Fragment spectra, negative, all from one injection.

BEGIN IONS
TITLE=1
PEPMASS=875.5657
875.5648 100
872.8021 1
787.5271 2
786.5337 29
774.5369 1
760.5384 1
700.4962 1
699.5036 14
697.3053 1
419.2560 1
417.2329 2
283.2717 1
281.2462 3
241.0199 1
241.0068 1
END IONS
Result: Likely formula C46H85O13P ([M-H]-, ion C46H84O13P-). It comes off at 3.3 min.
Assigned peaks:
  281.2462 C18H33O2-
  699.5036 C39H71O10-
  786.5337 C46H74O10-•
  875.5648 precursor
Possible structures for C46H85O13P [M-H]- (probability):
  CCCCCCCCC=CCCCCCCCC(=O)OCC(COP(=O)(O)OCC(O)C(O)C(O)C(O)C(C)=O)OC(=O)CCCCCCCC=CCCCCCCCC: 0.09
  not listed: 0.91

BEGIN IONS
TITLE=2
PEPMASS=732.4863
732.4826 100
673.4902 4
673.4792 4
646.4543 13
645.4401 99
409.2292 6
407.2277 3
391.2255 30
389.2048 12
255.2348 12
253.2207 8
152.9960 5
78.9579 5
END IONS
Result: Composition C38H71NO10P-; not identified further. It comes off at 3.3 min.

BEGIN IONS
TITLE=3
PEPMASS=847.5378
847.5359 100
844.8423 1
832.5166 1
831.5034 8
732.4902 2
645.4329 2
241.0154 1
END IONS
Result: Likely formula C44H81O13P ([M-H]-, ion C44H80O13P-). Class: Glycerophospholipids. A better scan would help confirm this. It comes off at 3.3 min.
Assigned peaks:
  645.4329 C31H66O11P-
  732.4902 C39H73O10P-•
  831.5034 C43H76O13P- (loss of CH4)
  832.5166 C43H77O13P-•
  847.5359 precursor

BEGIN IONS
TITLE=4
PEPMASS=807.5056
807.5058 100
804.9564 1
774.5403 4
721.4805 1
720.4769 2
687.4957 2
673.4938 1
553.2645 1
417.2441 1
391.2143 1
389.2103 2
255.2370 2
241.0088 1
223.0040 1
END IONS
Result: Ion formula probably C41H76O13P-. It comes off at 3.4 min.

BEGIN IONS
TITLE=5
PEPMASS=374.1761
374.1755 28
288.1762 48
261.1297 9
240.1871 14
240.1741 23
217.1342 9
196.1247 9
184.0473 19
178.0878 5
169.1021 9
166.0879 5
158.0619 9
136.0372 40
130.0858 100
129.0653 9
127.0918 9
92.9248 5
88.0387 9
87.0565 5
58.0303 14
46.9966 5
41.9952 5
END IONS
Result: Composition C16H28N3O5S-; not identified further. A better scan would help confirm this. It comes off at 3.4 min.

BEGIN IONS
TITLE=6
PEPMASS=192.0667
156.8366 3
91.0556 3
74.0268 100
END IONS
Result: Composition C10H10NO3-; not identified further. A better scan would help confirm this. Some main peaks are unassigned, so the spectrum may be mixed. It comes off at 3.4 min.

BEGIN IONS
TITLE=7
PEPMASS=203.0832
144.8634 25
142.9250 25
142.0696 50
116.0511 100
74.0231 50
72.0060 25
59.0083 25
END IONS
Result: Composition C11H11N2O2-; not identified further. A better scan would help confirm this. Some main peaks are unassigned, so the spectrum may be mixed. It comes off at 3.4 min.

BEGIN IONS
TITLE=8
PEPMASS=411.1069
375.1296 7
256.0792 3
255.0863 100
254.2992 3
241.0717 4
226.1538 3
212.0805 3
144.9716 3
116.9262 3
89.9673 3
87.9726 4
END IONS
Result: Likely Riboflavin, Cc1cc2nc3c(=O)[nH]c(=O)nc-3n(CC(O)C(O)C(O)CO)c2cc1C (C17H20N4O6, [M+Cl]-). It comes off at 3.5 min.

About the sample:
Source: Homo sapiens
Acquired on: ABI Sciex 6600 TripleTOF
Preparation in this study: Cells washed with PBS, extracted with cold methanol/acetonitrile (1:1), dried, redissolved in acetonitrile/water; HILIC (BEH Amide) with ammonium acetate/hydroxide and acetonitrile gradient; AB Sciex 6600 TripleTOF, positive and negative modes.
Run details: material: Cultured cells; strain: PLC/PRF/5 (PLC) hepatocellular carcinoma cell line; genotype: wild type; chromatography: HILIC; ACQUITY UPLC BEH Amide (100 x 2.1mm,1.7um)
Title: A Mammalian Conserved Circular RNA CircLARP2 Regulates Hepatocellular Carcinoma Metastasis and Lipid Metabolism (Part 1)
